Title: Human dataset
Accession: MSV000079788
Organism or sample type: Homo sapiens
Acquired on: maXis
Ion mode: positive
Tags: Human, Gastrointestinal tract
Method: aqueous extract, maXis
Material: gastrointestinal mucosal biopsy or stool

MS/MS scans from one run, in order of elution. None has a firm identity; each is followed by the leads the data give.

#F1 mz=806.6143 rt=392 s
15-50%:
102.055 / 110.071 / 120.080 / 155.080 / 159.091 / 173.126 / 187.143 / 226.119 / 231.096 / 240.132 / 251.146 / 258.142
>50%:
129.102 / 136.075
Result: Small ions: 102.055 C4H8NO2+. No confident formula. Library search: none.

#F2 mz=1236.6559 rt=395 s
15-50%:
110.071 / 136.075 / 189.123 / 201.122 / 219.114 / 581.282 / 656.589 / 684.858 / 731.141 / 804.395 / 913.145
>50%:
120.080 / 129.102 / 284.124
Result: No confident formula. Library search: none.

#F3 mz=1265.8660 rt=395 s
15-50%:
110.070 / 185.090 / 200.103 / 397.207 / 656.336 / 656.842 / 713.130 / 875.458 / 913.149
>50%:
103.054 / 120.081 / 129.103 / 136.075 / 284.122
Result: Small ions: 103.054 C8H7+. No confident formula. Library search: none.

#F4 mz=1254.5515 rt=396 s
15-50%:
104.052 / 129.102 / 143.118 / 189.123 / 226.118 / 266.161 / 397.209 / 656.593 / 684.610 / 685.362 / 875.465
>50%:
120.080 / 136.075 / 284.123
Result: No confident formula. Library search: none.

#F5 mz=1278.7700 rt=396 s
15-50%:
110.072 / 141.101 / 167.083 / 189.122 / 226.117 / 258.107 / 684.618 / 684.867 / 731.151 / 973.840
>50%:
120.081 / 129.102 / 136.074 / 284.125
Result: No confident formula. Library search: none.

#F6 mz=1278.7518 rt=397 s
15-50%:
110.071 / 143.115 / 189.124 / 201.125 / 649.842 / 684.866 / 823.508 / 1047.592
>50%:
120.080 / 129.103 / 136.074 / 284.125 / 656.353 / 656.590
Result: No confident formula. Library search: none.

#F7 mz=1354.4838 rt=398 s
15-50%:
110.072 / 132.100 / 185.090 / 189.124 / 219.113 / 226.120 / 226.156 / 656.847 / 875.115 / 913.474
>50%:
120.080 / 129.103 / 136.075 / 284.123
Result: No confident formula. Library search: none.

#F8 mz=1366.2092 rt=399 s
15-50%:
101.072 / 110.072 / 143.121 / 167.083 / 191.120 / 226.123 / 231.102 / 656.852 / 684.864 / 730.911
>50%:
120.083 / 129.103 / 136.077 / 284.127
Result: Small ions: 101.072 C4H9N2O+. No confident formula. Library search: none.

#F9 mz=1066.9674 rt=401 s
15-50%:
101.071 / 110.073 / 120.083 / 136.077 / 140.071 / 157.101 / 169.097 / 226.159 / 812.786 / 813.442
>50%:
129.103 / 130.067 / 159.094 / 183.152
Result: Small ions: 157.101 C12H13+, 140.071 C7H10NO2+, 101.071 C4H9N2O+. No confident formula. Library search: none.

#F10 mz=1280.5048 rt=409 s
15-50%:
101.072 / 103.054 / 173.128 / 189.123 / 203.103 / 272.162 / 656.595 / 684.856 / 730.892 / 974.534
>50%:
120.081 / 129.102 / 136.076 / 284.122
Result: Small ions: 136.076 C8H10NO+, 103.054 C8H7+. Possible markers: 136.076 (tyrosine immonium). No confident formula. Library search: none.

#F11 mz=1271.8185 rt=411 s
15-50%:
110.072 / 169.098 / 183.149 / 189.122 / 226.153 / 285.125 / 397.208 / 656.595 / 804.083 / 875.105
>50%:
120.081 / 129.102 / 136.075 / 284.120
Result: No confident formula. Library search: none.

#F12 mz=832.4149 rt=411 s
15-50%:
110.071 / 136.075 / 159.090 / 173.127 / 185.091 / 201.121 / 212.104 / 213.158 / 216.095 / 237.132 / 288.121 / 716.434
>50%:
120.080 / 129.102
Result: No confident formula. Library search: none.

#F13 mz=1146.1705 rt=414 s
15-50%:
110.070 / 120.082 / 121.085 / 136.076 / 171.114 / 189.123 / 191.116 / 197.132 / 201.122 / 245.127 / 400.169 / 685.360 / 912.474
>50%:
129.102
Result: Small ions: 136.076 C8H10NO+, 121.085 C5H13O3+. Possible markers: 136.076 (tyrosine immonium). No confident formula. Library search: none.

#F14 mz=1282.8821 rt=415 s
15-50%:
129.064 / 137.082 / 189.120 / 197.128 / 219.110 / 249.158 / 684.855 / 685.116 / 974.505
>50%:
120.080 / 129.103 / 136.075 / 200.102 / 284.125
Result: No confident formula. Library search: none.

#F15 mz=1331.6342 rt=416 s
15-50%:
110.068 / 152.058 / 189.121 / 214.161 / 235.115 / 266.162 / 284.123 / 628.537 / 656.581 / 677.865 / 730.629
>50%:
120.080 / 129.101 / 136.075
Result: No confident formula. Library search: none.

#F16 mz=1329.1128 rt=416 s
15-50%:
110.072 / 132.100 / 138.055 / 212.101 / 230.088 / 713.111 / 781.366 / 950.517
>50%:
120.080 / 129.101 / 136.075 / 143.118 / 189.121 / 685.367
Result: Small ions: 143.118 C7H15N2O+, 138.055 C7H8NO2+. No confident formula. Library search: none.

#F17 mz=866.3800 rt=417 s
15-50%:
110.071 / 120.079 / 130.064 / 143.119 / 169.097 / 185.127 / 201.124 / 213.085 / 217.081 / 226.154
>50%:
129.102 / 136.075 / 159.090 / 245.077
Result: Small ions: 130.064 C9H8N+. Possible markers: 130.064 (indole methylene). No confident formula. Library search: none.

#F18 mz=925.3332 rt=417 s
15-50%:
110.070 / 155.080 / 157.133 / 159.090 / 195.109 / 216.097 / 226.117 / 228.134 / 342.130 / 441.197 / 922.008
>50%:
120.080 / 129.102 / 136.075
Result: No confident formula. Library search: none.

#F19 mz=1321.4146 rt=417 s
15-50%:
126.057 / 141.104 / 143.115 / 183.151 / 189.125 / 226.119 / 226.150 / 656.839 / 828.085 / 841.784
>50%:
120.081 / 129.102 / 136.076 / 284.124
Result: No confident formula. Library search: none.

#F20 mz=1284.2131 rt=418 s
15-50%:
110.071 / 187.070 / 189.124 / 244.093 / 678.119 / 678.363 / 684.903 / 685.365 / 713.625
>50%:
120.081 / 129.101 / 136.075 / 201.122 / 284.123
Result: No confident formula. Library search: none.

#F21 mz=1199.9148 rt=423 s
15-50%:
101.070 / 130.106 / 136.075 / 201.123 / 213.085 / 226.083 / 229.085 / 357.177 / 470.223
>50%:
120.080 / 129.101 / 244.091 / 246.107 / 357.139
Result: Small ions: 101.070 C4H9N2O+. No confident formula. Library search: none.

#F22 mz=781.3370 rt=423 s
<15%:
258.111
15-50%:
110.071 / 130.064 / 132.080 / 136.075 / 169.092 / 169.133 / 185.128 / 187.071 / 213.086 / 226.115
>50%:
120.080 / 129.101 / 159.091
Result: Small ions: 132.080 C9H10N+, 130.064 C9H8N+. Possible markers: 130.064 (indole methylene). No confident formula. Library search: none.

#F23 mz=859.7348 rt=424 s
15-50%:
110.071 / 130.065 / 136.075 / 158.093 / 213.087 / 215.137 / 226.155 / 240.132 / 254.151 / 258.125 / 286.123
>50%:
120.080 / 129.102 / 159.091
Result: Small ions: 159.091 C10H11N2+, 130.065 C9H8N+. Possible markers: 159.091 (tryptophan immonium), 130.065 (indole methylene). No confident formula. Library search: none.

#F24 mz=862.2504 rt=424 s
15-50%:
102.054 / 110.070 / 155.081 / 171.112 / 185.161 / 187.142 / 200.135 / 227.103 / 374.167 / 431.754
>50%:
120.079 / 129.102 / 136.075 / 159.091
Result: Small ions: 159.091 C10H11N2+, 102.054 C4H8NO2+. Possible markers: 159.091 (tryptophan immonium). No confident formula. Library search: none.

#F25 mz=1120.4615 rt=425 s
15-50%:
114.056 / 129.101 / 130.064 [C9H8N+] / 187.071 / 227.102 / 240.130 / 245.094 / 246.109 / 319.201 / 357.139
>50%:
120.080 / 136.076 [C8H10NO+] / 244.093 / 357.174
Result: Ion formula probably C57H70N9O11S2+.
Possible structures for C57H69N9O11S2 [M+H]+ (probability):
- CC(O)C1NC(=O)C(CCCCN)NC(=O)C(C(C)c2ccc3ccccc3c2)NC(=O)C(Cc2ccc(O)cc2)NC(=O)C(Cc2ccccc2)NC(=O)C(N)CSSCC(C(=O)O)NC(=O)C(Cc2ccccc2)NC1=O: 47%
- CC(O)C1NC(=O)C(CCCCN)NC(=O)C(C(C)c2ccc3ccccc3c2)NC(=O)C(Cc2ccccc2)NC(=O)C(Cc2ccccc2)NC(=O)C(N)CSSCC(C(=O)O)NC(=O)C(Cc2ccc(O)cc2)NC1=O: 8%
- other: 45%

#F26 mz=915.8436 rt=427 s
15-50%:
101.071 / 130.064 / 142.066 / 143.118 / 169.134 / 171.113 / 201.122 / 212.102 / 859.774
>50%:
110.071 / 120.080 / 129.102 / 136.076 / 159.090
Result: Small ions: 169.134 C9H17N2O+, 143.118 C7H15N2O+, 101.071 C4H9N2O+. No confident formula. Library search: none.

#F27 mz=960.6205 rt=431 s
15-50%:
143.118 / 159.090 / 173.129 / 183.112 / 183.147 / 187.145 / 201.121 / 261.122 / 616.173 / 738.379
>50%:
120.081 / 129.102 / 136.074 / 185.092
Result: No confident formula. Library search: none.

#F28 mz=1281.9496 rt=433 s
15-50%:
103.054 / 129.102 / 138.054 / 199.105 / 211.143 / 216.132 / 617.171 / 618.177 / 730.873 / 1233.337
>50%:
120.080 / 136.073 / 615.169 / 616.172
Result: Small ions: 103.054 C8H7+. No confident formula. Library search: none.

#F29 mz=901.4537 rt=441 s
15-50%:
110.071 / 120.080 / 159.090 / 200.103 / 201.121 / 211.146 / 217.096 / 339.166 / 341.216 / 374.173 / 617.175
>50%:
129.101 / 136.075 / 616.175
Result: No confident formula. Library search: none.
